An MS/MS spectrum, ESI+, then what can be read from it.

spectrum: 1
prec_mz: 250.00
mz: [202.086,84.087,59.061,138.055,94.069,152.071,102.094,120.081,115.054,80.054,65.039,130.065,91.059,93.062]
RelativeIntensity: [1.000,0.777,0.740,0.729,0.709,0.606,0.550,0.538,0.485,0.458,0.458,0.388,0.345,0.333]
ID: Reads as inorganic or metal-containing ion. This scan alone may not settle the call. Confidence 0.78. Retention time: 6.6 min.

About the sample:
MS platform: Q Exactive HF-X
Run type: standard
Extract: water (water-soluble organic compounds)
Material: urban dust reference material
Title: MCOH LC-Orbitrap HRMS ESI+ WSOC Dataset
